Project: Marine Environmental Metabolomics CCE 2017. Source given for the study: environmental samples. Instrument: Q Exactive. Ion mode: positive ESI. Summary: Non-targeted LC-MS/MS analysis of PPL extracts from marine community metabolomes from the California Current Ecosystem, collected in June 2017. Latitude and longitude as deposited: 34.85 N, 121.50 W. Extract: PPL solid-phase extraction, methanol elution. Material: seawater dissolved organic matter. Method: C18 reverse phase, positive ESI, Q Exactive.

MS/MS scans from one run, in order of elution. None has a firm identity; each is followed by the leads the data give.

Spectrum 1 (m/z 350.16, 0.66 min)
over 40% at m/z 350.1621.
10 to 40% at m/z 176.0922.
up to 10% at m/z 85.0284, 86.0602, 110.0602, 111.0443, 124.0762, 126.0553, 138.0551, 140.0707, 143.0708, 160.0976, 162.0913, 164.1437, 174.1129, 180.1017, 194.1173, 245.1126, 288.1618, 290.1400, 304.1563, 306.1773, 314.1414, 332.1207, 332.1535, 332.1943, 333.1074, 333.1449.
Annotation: Small ions: 174.1129 C8H16NO3+, 164.1437 C11H18N+, 126.0553 C6H8NO2+.

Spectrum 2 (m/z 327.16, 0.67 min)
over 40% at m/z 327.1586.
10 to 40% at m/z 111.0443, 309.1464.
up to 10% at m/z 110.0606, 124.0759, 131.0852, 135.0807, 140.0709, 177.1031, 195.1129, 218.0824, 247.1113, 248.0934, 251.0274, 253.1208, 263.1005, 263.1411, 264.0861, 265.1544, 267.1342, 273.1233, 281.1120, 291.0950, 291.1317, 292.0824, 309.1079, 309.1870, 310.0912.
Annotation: Small ions: 124.0759 C7H10NO+, 111.0443 C6H7O2+, 110.0606 C6H8NO+.

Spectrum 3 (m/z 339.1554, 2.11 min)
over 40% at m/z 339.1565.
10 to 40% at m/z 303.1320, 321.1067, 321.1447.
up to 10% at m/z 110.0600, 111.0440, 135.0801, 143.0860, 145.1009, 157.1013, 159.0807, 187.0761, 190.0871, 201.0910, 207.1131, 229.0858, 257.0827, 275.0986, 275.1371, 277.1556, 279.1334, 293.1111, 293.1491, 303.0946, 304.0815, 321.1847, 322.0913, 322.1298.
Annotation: Small ions: 143.0860 C11H11+, 111.0440 C6H7O2+, 110.0600 C6H8NO+.

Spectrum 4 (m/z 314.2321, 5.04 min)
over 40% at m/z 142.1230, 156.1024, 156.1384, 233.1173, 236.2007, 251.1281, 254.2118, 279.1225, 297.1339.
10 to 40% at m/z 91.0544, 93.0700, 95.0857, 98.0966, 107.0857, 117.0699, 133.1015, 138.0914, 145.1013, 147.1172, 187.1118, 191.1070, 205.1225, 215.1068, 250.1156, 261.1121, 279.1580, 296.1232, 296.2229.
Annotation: Small ions: 156.1384 C9H18NO+, 156.1024 C8H14NO2+, 142.1230 C8H16NO+.

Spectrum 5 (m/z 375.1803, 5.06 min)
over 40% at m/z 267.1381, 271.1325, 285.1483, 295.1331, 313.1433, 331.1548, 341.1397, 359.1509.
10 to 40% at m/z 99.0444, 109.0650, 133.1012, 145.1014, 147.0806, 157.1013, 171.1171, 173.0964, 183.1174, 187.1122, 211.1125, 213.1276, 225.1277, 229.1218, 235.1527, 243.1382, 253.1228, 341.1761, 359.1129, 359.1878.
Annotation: Small ions: 171.1171 C13H15+, 109.0650 C7H9O+, 99.0444 C5H7O2+.

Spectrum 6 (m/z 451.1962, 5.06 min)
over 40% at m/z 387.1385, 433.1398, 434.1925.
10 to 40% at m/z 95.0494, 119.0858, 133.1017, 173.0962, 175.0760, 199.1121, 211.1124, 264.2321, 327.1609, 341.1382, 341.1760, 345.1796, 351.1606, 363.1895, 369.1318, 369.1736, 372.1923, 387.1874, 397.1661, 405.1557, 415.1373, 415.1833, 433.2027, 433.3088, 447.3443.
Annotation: Small ions: 119.0858 C9H11+, 95.0494 C6H7O+.

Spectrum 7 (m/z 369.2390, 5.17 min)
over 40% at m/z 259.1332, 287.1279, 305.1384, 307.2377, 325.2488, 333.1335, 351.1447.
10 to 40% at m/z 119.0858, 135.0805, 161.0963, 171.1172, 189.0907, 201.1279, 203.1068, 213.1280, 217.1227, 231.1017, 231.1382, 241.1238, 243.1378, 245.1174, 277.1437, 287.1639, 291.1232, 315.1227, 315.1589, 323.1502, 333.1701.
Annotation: Small ions: 171.1172 C13H15+, 135.0805 C9H11O+, 119.0858 C9H11+.

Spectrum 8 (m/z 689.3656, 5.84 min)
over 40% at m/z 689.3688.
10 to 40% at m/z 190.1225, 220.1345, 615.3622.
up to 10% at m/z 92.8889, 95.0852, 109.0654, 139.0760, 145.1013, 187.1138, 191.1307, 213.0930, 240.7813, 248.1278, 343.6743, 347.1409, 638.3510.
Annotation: Small ions: 139.0760 C8H11O2+, 109.0654 C7H9O+, 95.0852 C7H11+.

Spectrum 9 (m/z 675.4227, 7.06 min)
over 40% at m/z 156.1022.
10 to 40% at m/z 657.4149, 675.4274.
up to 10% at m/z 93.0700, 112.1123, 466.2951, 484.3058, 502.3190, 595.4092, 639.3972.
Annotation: Small ions: 156.1022 C8H14NO2+.

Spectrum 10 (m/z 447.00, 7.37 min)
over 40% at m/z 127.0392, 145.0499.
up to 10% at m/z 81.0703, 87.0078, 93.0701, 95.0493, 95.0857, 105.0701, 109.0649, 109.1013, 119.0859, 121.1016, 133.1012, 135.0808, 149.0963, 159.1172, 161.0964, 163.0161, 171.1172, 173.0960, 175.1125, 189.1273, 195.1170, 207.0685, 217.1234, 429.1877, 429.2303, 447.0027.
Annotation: Small ions: 145.0499 C6H9O4+, 127.0392 C6H7O3+, 87.0078 C3H3O3+.

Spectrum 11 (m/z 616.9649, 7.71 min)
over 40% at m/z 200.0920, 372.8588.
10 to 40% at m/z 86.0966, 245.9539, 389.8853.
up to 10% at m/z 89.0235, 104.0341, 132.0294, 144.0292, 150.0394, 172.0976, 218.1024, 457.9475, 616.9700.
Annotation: Small ions: 144.0292 C5H6NO4+, 89.0235 C3H5O3+, 86.0966 C5H12N+.

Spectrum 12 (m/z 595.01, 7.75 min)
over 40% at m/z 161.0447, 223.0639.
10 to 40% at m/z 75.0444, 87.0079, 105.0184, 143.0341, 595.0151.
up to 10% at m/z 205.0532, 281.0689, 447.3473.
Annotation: Small ions: 161.0447 C6H9O5+, 143.0341 C6H7O4+, 87.0079 C3H3O3+.

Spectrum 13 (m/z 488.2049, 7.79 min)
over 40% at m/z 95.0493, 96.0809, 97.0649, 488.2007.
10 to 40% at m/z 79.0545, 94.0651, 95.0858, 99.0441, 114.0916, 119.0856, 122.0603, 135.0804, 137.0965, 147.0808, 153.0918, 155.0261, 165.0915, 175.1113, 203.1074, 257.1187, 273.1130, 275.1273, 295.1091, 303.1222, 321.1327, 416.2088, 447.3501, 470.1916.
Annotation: Small ions: 97.0649 C6H9O+, 96.0809 C6H10N+, 95.0493 C6H7O+.

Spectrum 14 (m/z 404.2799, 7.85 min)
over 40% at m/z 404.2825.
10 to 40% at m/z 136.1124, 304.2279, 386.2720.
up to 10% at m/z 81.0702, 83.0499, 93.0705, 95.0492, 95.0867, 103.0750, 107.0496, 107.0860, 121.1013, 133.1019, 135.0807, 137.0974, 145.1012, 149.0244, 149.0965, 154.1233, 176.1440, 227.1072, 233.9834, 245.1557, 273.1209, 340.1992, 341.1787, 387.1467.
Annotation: Small ions: 136.1124 C9H14N+, 107.0860 C8H11+, 93.0705 C7H9+.

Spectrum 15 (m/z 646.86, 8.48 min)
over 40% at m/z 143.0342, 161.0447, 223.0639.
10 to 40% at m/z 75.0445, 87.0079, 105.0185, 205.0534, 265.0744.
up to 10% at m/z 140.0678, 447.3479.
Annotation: Small ions: 161.0447 C6H9O5+, 143.0342 C6H7O4+, 87.0079 C3H3O3+.

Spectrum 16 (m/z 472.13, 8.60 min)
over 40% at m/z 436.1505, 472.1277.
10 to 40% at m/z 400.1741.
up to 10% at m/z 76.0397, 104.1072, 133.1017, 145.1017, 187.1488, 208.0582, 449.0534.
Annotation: Small ions: 104.1072 C5H14NO+.

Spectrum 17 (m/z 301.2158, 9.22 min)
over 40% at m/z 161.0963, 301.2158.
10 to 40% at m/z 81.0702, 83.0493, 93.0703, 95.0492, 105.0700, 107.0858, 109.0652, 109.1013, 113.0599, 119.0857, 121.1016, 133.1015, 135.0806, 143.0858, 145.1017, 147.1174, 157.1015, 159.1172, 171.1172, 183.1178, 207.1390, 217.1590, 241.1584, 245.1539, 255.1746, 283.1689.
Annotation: Small ions: 143.0858 C11H11+, 113.0599 C6H9O2+, 95.0492 C6H7O+.

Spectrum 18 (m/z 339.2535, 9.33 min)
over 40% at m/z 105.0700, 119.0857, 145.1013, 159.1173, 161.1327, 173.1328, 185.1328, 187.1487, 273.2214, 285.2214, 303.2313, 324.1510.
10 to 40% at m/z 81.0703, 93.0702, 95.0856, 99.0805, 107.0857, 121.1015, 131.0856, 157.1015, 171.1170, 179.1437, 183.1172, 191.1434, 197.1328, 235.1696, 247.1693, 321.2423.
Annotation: Small ions: 161.1327 C12H17+, 119.0857 C9H11+, 105.0700 C8H9+.

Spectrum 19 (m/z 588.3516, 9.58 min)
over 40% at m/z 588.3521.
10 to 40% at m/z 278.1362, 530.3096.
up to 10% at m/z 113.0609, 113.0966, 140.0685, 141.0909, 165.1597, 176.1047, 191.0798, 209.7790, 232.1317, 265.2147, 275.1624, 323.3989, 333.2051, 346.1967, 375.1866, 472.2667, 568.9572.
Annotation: No annotation.
